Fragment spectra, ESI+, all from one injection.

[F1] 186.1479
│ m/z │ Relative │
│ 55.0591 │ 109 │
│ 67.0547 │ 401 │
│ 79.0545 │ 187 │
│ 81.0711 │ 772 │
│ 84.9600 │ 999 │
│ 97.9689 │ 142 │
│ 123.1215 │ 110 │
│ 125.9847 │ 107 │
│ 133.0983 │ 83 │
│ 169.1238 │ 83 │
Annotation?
The ion is C10H20NO2+. A better scan would help confirm this. Some main peaks are unassigned, so the spectrum may be mixed. It comes off at 204 s.

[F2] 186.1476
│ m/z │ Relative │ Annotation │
│ 55.0554 │ 279 │  │
│ 67.0554 │ 519 │ C5H7+ │
│ 79.0547 │ 350 │ C6H7+ │
│ 81.0703 │ 988 │ C6H9+ │
│ 84.9607 │ 999 │  │
│ 91.0532 │ 146 │  │
│ 95.0845 │ 98 │  │
│ 97.9685 │ 93 │  │
│ 123.1173 │ 209 │ C9H15+ │
│ 133.1009 │ 150 │ C10H13+ │
Best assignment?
The ion is C10H20NO2+. It comes off at 206 s.

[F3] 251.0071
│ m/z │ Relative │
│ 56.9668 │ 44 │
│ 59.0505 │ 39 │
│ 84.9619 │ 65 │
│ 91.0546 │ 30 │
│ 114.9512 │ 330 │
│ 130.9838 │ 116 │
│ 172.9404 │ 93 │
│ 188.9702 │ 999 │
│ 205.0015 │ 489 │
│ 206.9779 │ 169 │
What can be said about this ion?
Reads as inorganic or metal-containing ion. It comes off at 210 s.

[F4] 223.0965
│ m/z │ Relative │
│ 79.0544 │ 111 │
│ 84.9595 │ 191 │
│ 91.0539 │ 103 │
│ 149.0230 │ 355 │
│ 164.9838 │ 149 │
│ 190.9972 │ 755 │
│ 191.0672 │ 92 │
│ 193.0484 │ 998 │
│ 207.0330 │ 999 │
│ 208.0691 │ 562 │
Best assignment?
Ion C12H15O4+, likely [M+H]+ of C12H14O4; structure open. Some main peaks are unassigned, so the spectrum may be mixed. It comes off at 213 s.

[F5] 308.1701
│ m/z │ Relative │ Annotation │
│ 59.0498 │ 340 │ C3H7O+ │
│ 69.0351 │ 999 │  │
│ 84.9621 │ 57 │  │
│ 87.0440 │ 521 │ C4H7O2+ │
│ 101.0597 │ 790 │ C5H9O2+ │
│ 119.0701 │ 400 │ C5H11O3+ │
│ 155.0694 │ 223 │  │
│ 173.0800 │ 282 │ C8H13O4+ │
│ 187.1009 │ 77 │  │
│ 205.1063 │ 351 │ C9H17O5+ │
What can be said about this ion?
Ion C13H26NO7+, likely [M+NH4]+ of C13H22O7; structure open. Likely class: Carboxylic acids and derivatives. It comes off at 217 s.
Ranked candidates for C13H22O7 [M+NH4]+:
  COC(=O)CC(C)OC(=O)CC(C)OC(=O)CC(C)O: 46%
  something else: 54%

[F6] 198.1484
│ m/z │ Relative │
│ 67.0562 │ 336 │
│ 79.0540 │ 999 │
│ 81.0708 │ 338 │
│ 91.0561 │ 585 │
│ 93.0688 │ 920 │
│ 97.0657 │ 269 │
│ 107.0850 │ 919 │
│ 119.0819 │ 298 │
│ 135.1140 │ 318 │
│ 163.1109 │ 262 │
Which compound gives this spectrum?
The ion is C11H20NO2+. A better scan would help confirm this. It comes off at 218 s.

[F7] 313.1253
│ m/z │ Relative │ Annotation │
│ 46.0709 │ 19 │  │
│ 91.0538 │ 94 │ C7H7+ │
│ 95.0877 │ 27 │  │
│ 149.0239 │ 34 │ C8H5O3+ │
│ 161.0924 │ 36 │  │
│ 177.0528 │ 28 │ C8H10NaO3+ │
│ 209.0784 │ 214 │ C9H14NaO4+ │
│ 213.0730 │ 180 │ C8H14NaO5+ │
│ 269.0930 │ 23 │  │
│ 313.1267 │ 999 │ C13H22NaO7+ (precursor) │
Annotation?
Ion C13H22NaO7+, likely [M+Na]+ of C13H22O7; structure open. It comes off at 219 s.
Ranked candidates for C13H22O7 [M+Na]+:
  COC(=O)CC(C)OC(=O)CC(C)OC(=O)CC(C)O: 24%
  something else: 76%

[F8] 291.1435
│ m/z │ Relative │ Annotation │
│ 59.0502 │ 474 │ C3H7O+ │
│ 69.0343 │ 999 │ C4H5O+ │
│ 87.0450 │ 759 │ C4H7O2+ │
│ 101.0596 │ 600 │ C5H9O2+ │
│ 111.0122 │ 221 │  │
│ 119.0698 │ 322 │ C5H11O3+ │
│ 155.0710 │ 178 │ C8H11O3+ │
│ 157.0529 │ 394 │  │
│ 245.1067 │ 328 │  │
│ 274.2212 │ 567 │  │
Best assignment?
[M+H]+ of C13H22O7; a weak lead is COC(=O)CC(C)OC(=O)CC(C)OC(=O)CC(C)O or something close to it. It comes off at 219 s.
Ranked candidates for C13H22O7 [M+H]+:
  COC(=O)CC(C)OC(=O)CC(C)OC(=O)CC(C)O: 34%
  something else: 66%

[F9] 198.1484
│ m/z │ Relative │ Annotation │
│ 65.0417 │ 370 │  │
│ 67.0543 │ 362 │ C5H7+ │
│ 69.0715 │ 192 │  │
│ 77.0388 │ 404 │ C6H5+ │
│ 79.0553 │ 782 │ C6H7+ │
│ 81.0699 │ 267 │ C6H9+ │
│ 91.0550 │ 680 │ C7H7+ │
│ 93.0697 │ 408 │ C7H9+ │
│ 107.0856 │ 393 │ C8H11+ │
│ 135.1145 │ 999 │  │
Identity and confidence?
The ion is C11H20NO2+. It comes off at 220 s.

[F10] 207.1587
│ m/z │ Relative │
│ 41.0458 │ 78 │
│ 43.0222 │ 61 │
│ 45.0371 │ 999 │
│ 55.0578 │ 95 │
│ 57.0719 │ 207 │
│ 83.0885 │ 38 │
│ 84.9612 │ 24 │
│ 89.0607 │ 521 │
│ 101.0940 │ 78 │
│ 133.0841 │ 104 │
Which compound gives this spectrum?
Tentatively Triethylene glycol monobutyl ether, CCCCOCCOCCOCCO (C10H22O4, [M+H]+). Some main peaks are unassigned, so the spectrum may be mixed. It comes off at 220 s.

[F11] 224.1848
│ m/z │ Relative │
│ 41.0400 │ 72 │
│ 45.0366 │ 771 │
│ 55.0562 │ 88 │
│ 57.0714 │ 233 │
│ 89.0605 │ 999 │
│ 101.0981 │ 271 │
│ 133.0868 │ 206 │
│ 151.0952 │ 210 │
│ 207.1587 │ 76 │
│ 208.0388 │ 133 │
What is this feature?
Tentative composition C10H26NO4+. This ion alone may not settle the call. Some main peaks are unassigned, so the spectrum may be mixed. It comes off at 220 s.

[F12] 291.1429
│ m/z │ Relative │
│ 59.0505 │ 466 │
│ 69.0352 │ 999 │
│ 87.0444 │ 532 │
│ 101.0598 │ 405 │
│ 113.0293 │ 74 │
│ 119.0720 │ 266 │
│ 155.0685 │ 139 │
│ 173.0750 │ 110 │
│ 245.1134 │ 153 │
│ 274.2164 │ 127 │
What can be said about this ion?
The ion is C13H23O7+. A better scan would help confirm this. Some main peaks are unassigned, so the spectrum may be mixed. It comes off at 221 s.

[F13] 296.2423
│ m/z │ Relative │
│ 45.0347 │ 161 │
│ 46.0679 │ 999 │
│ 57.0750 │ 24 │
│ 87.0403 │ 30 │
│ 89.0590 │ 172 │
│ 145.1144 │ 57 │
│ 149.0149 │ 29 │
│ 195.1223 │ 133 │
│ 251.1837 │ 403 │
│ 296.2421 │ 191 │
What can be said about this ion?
Mass differences fit C2H7N to 251.1837. Fragments with one fitting formula: 89.0590 C4H9O2+. Possible markers: 89.0590 (polyethylene glycol unit). It comes off at 221 s.

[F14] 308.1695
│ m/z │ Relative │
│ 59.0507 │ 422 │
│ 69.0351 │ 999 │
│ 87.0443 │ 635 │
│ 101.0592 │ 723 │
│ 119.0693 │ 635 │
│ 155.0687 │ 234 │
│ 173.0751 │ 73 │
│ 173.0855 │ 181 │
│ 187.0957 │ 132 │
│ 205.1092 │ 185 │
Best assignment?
Tentative composition C13H26NO7+. This ion alone may not settle the call. It comes off at 221 s.

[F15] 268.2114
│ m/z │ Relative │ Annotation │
│ 45.0371 │ 581 │  │
│ 55.0562 │ 98 │  │
│ 57.0718 │ 134 │  │
│ 89.0601 │ 999 │ C4H9O2+ (piece *CCOCCO) │
│ 101.0965 │ 149 │ C6H13O+ (piece *CCOCCCC) │
│ 133.0880 │ 248 │  │
│ 145.1217 │ 166 │ C8H17O2+ (piece *CCOCCOCCCC) │
│ 177.1095 │ 90 │  │
│ 195.1221 │ 126 │ C8H19O5+ (piece *OCCOCCOCCOCCO) │
│ 251.1868 │ 305 │ C12H27O5+ │
Best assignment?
Likely Tetraethyleneglycol monobutyl ether, CCCCOCCOCCOCCOCCO (C12H26O5, [M+NH4]+). It comes off at 222 s.
Ranked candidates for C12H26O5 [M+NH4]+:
  Tetraethyleneglycol monobutyl ether, CCCCOCCOCCOCCOCCO: 88%
  something else: 12%

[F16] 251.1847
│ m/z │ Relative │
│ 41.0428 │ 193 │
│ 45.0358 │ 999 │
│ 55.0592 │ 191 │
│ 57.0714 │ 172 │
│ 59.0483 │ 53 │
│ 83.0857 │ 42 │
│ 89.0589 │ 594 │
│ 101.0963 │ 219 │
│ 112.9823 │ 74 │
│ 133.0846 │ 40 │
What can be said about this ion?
The ion is C12H27O5+. Some main peaks are unassigned, so the spectrum may be mixed. It comes off at 227 s.

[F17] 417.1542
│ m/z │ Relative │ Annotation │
│ 167.0664 │ 104 │  │
│ 191.0699 │ 208 │ C11H11O3+ │
│ 299.0876 │ 102 │  │
│ 327.0853 │ 999 │ C18H15O6+ │
│ 349.1059 │ 141 │ C21H17O5+ │
│ 349.1365 │ 121 │  │
│ 367.1151 │ 443 │  │
│ 381.1310 │ 200 │  │
│ 385.1309 │ 127 │ C21H21O7+ │
│ 399.1433 │ 129 │ C22H23O7+ │
Which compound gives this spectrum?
Ion C22H25O8+, likely [M+H]+ of C22H24O8; structure open. It comes off at 227 s.

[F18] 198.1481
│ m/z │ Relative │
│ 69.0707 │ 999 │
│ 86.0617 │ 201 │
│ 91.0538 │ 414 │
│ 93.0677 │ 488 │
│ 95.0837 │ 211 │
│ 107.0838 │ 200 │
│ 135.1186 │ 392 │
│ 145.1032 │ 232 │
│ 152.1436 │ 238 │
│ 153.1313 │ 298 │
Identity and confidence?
The ion is C11H20NO2+. A better scan would help confirm this. Some main peaks are unassigned, so the spectrum may be mixed. It comes off at 231 s.

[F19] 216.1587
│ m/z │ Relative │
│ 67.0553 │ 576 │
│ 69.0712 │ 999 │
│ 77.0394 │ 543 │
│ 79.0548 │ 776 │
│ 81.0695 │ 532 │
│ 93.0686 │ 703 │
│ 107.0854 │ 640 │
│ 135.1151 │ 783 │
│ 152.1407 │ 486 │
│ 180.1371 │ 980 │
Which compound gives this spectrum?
Tentative composition C11H22NO3+. A better scan would help confirm this. It comes off at 233 s.

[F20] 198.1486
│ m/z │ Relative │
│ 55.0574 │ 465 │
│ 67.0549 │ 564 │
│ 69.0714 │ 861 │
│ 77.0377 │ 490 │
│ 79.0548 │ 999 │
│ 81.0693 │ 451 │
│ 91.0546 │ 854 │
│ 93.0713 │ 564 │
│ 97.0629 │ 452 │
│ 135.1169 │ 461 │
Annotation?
The ion is C11H20NO2+. A better scan would help confirm this. It comes off at 234 s.

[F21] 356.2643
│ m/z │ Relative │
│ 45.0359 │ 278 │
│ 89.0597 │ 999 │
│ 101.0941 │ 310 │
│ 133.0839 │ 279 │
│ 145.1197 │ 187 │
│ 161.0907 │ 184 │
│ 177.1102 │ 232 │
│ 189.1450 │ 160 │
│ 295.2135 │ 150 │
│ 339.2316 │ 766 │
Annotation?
The ion is C16H38NO7+. A better scan would help confirm this. Some main peaks are unassigned, so the spectrum may be mixed. It comes off at 234 s.

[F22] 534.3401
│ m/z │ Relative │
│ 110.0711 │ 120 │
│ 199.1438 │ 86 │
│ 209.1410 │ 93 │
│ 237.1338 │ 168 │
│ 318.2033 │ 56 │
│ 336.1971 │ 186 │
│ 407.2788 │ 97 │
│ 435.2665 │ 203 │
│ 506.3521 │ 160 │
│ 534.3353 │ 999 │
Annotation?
Fragments with one fitting formula: 110.0711 C5H8N3+. Possible markers: 110.0711 (histidine immonium). It comes off at 234 s.

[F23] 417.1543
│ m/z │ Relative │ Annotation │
│ 239.0651 │ 59 │  │
│ 283.0669 │ 49 │  │
│ 284.0703 │ 115 │  │
│ 299.0907 │ 390 │ C17H15O5+ │
│ 311.1176 │ 45 │  │
│ 315.0842 │ 45 │  │
│ 327.0852 │ 303 │ C18H15O6+ │
│ 341.1163 │ 47 │  │
│ 399.1451 │ 263 │ C22H23O7+ │
│ 417.1548 │ 999 │ C22H25O8+ (precursor) │
Best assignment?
Ion C22H25O8+, likely [M+H]+ of C22H24O8; structure open. It comes off at 235 s.

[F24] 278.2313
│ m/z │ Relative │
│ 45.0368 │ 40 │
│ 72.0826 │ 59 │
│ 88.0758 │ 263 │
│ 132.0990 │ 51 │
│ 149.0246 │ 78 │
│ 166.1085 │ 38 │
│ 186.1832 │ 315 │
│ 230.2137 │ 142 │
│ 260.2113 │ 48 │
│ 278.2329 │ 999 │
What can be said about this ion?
Tentative composition C14H32NO4+. A better scan would help confirm this. It comes off at 235 s.

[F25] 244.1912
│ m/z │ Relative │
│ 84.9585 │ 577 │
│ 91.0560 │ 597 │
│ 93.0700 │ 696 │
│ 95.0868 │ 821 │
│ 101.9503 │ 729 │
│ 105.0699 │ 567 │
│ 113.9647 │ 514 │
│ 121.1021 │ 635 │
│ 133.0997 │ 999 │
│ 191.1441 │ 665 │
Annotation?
The ion is C13H26NO3+. A better scan would help confirm this. Some main peaks are unassigned, so the spectrum may be mixed. It comes off at 240 s.

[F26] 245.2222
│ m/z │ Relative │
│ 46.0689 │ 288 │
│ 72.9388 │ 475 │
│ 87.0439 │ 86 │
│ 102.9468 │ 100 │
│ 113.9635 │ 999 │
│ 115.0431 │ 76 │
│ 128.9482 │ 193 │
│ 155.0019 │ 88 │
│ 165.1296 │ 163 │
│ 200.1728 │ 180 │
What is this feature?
Fragments with one fitting formula: 87.0439 C4H7O2+. It comes off at 241 s.

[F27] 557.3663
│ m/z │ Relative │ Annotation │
│ 201.1227 │ 638 │ C9H17N2O3+ │
│ 213.1611 │ 396 │ C11H21N2O2+ │
│ 229.1152 │ 691 │ C5H17N4O6+ │
│ 283.1616 │ 289 │ C9H23N4O6+ │
│ 310.1768 │ 500 │ C15H24N3O4+ │
│ 328.1895 │ 383 │ C17H28O6+• │
│ 423.2528 │ 299 │ C25H33N3O3+• │
│ 522.3366 │ 393 │  │
│ 540.3482 │ 645 │  │
│ 557.3640 │ 999 │ C26H49N6O7+ (precursor) │
Which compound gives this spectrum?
Tentative composition C26H49N6O7+. It comes off at 242 s.
Ranked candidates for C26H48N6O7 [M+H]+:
  CCCC(N)C(=O)NC(CCC(=O)O)C(=O)NC(C(=O)NC(C(=O)NC(CC(C)C)C(N)=O)C(C)C)C(C)C (in silico): 11%
  something else: 89%

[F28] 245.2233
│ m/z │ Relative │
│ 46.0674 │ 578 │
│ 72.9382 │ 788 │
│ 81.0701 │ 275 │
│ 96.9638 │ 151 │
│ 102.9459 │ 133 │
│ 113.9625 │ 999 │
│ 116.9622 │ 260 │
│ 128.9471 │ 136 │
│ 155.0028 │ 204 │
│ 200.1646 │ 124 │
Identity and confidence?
Mass differences fit C2H7N to 200.1646. Fragments with one fitting formula: 81.0701 C6H9+. It comes off at 245 s.

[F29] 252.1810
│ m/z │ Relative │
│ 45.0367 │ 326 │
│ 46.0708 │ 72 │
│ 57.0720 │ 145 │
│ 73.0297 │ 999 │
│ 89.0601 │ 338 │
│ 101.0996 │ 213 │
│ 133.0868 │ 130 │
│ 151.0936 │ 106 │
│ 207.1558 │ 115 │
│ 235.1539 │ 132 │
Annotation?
The ion is C11H26NO5+. This ion alone may not settle the call. It comes off at 252 s.

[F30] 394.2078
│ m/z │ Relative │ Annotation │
│ 69.0355 │ 999 │  │
│ 87.0441 │ 368 │ C4H7O2+ │
│ 101.0605 │ 593 │ C5H9O2+ │
│ 119.0704 │ 336 │ C5H11O3+ │
│ 155.0699 │ 574 │ C8H11O3+ │
│ 173.0791 │ 837 │  │
│ 205.1080 │ 941 │ C9H17O5+ │
│ 259.1185 │ 885 │ C12H19O6+ │
│ 291.1318 │ 225 │  │
│ 377.1855 │ 384 │  │
What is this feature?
The ion is C17H32NO9+. Likely class: Carboxylic acids and derivatives. It comes off at 254 s.

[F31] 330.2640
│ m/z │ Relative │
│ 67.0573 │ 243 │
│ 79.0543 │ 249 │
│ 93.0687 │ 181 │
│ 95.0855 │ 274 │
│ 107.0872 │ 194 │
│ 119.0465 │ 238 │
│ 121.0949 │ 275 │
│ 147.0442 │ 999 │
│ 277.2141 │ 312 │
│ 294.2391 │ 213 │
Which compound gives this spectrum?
The ion is C18H36NO4+. It comes off at 256 s.

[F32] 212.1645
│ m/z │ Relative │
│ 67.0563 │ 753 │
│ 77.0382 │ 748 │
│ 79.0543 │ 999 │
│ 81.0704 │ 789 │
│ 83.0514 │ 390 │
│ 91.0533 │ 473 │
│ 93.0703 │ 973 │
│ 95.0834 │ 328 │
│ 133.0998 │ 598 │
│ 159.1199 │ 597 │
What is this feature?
The ion is C12H22NO2+. A better scan would help confirm this. It comes off at 256 s.

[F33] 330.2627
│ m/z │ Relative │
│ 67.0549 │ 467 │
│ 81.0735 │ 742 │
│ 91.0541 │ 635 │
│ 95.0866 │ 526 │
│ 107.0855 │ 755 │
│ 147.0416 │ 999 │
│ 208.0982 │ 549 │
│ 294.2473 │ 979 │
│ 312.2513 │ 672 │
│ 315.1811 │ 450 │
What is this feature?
Tentative composition C18H36NO4+. It comes off at 259 s.

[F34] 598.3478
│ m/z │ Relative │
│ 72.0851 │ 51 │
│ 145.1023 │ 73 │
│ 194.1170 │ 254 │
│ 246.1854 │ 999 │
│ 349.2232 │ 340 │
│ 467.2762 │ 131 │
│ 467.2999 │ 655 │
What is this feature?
Formula candidates: C31H53NO8P+ (score 0.10, explains 94%). Fragments with one fitting formula: 145.1023 C11H13+. It comes off at 264 s.

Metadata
Source given for the study: unidentified soil organisms
Instrument: TripleTOF 5600
Method: positive mode, TripleTOF 5600
Material: soil
Study: Nitrogen deposition soil samples
Tags: untargeted soil metabolomics
Accession: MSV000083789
